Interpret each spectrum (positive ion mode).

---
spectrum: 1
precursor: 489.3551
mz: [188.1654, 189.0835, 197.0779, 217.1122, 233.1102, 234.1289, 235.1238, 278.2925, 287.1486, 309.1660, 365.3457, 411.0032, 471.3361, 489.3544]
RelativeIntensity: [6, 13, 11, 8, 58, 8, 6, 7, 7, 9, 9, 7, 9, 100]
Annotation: Ion formula probably C30H49O5+. A better scan would help confirm this. Retention 8.2 min.

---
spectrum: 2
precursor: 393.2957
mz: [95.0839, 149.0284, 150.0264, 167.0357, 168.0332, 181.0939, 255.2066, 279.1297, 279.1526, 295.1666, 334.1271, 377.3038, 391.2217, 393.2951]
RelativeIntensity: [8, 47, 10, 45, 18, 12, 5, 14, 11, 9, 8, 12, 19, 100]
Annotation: Ion formula probably C22H42NaO4+. A better scan would help confirm this. Some main peaks are unassigned, so the spectrum may be mixed. Retention 8.2 min.

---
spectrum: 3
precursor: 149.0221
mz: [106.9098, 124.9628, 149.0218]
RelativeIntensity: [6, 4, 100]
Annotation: Ion formula probably C8H5O3+. A better scan would help confirm this. Retention 8.2 min.

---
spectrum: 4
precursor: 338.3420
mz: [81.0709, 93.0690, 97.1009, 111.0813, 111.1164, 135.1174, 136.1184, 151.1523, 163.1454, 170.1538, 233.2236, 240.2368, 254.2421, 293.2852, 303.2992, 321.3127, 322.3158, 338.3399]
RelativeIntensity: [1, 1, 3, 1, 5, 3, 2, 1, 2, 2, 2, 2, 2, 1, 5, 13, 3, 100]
label: ["C6H9+", "C7H9+", "C7H13+", "C7H11O+", "C8H15+", "C10H15+", null, null, null, "C10H20NO+", null, null, null, "C20H37O+ (loss of C2H7N)", null, "C22H41O+ (loss of NH3)", null, "C22H44NO+ precursor"]
Annotation: Likely the lipid FA 22:1 amide (C22H43NO, [M+H]+). Retention 8.3 min.

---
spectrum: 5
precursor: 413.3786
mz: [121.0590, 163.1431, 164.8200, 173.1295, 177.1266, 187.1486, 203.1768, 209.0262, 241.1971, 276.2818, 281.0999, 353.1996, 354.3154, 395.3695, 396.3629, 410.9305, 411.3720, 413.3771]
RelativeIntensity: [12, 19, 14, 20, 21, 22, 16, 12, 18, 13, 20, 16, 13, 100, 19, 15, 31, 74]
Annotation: The ion is C29H49O+. Retention 8.3 min.

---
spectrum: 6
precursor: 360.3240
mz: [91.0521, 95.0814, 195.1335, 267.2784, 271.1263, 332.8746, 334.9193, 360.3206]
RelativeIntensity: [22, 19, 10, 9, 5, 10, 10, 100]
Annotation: The ion is C22H43NNaO+. Another ion of the same compound would help confirm this. Retention 8.3 min.

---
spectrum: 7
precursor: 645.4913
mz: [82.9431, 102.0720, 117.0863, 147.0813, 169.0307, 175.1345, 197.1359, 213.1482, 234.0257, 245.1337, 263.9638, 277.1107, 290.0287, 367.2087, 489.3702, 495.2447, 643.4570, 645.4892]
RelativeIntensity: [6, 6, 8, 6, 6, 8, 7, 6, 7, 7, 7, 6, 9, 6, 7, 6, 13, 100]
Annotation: Ion formula probably C34H70NaO9+. Another ion of the same compound would help confirm this. Retention 8.3 min.

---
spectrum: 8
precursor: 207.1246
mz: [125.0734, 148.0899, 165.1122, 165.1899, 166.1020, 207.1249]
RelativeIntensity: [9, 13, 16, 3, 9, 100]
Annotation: Ion formula probably C10H15N4O+. A better scan would help confirm this. Retention 8.3 min.

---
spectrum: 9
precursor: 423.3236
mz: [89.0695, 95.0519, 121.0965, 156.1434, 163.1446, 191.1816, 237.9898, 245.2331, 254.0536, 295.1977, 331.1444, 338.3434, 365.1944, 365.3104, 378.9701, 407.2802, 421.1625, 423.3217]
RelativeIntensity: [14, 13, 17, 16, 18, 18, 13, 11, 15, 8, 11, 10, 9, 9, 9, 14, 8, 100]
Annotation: Ion formula probably C27H44NaO2+. Another ion of the same compound would help confirm this. Some main peaks are unassigned, so the spectrum may be mixed. Retention 8.3 min.

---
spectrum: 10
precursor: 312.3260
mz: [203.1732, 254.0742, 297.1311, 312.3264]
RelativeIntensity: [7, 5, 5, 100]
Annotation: Ion formula probably C20H42NO+. Retention 8.4 min.

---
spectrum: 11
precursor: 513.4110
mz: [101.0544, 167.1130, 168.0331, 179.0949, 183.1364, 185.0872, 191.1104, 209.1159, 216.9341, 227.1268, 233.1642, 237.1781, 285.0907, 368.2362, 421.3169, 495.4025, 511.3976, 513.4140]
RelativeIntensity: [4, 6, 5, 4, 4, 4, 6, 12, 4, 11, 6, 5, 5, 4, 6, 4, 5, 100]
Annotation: Ion formula probably C28H58NaO6+. Another ion of the same compound would help confirm this. Retention 8.4 min.

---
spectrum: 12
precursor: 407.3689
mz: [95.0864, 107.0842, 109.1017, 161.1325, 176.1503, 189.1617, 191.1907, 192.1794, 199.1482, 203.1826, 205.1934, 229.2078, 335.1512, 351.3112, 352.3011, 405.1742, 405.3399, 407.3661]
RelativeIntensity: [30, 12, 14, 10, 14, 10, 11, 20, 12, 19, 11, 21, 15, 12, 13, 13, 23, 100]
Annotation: Ion formula probably C30H47+. A better scan would help confirm this. Retention 8.5 min.

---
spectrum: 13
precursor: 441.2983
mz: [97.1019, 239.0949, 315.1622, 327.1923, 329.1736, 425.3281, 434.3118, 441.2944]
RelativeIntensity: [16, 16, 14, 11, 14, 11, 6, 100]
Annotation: Ion formula probably C26H42NaO4+. A better scan would help confirm this. Retention 8.5 min.

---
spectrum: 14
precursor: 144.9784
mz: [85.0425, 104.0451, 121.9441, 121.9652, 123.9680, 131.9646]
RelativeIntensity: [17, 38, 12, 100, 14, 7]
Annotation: Likely inorganic or metal-containing ion. A better scan would help confirm this. Retention 8.5 min.

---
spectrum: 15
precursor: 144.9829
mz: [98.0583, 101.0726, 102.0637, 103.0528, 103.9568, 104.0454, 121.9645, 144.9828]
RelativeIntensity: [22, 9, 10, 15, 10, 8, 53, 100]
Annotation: Ion formula probably C5H2N2NaS+. Retention 8.6 min.

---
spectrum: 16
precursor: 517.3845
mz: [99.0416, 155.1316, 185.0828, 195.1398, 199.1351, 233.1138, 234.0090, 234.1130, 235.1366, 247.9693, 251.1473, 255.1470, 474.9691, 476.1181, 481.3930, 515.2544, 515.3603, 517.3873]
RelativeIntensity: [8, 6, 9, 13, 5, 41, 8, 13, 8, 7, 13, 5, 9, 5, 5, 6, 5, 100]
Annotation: The ion is C30H54NaO5+. A better scan would help confirm this. Retention 8.6 min.

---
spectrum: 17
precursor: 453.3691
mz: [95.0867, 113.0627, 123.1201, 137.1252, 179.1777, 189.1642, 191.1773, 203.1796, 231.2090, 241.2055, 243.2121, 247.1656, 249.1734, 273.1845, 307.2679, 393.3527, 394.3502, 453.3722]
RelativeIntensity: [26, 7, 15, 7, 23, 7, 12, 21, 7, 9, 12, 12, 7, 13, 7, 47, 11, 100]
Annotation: The ion is C31H49O2+. A better scan would help confirm this. Retention 8.8 min.

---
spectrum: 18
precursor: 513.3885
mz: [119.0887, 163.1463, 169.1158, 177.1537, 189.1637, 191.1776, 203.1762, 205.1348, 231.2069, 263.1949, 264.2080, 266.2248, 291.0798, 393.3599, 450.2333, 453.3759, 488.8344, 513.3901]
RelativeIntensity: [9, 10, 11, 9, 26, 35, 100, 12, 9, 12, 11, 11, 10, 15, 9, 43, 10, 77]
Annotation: Not annotated. Retention 8.8 min.

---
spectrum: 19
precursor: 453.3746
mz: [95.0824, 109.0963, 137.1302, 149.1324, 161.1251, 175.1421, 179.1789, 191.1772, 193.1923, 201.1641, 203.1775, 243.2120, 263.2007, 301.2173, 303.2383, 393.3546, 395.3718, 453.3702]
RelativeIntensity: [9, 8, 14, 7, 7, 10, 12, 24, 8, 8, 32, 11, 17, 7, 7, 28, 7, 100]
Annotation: Ion C31H49O2+, likely [M+H]+ of C31H48O2; structure open. Retention 8.8 min.

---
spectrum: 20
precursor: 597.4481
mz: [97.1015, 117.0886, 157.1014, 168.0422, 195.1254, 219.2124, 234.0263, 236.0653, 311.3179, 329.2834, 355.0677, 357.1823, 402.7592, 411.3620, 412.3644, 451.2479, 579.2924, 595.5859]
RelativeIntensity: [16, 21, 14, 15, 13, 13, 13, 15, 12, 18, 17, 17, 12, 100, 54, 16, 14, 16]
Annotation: Fragments with one fitting formula: 157.1014 C12H13+, 97.1015 C7H13+. Retention 8.8 min.

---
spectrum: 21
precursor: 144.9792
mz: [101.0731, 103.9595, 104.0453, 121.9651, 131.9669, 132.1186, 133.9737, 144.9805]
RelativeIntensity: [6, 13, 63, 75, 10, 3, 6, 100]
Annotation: Likely inorganic or metal-containing ion. A better scan would help confirm this. Retention 8.9 min.

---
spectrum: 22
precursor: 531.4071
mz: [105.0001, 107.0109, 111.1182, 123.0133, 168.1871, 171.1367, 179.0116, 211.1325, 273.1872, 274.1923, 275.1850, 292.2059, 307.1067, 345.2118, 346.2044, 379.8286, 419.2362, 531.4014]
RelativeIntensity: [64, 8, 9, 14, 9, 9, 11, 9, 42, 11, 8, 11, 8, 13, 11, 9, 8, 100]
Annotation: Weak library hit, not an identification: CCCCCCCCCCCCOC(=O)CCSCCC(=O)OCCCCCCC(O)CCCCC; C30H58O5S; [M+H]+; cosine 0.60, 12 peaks. Retention 8.9 min.

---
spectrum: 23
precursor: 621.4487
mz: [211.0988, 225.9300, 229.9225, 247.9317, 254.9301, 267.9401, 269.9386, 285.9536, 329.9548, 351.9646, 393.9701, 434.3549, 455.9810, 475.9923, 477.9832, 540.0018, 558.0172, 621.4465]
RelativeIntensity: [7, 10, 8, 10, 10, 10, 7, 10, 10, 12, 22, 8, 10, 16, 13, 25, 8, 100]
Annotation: Ion formula probably C38H62NaO5+. Another ion of the same compound would help confirm this. Some main peaks are unassigned, so the spectrum may be mixed. Retention 8.9 min.

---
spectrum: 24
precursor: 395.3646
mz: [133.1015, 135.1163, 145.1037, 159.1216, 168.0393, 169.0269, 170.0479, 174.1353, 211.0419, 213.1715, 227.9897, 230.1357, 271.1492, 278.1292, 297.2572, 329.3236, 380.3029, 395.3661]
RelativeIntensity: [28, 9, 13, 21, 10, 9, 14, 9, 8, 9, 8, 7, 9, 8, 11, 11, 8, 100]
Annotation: Ion formula probably C27H48Na+. A better scan would help confirm this. Retention 9.0 min.

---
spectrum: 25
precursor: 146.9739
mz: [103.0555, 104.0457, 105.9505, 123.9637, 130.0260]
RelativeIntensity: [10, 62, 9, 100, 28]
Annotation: Likely inorganic or metal-containing ion. A better scan would help confirm this. Retention 9.1 min.

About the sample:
Source: Homo sapiens
Acquired on: maXis
Study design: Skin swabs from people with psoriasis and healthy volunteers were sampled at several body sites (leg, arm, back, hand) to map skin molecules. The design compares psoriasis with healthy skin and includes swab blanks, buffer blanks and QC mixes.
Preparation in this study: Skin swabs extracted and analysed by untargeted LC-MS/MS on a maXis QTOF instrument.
Clinical group: psoriasis
Material: skin swab
Study: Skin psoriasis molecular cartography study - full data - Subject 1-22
Tags: Skin, Psoriasis
Repository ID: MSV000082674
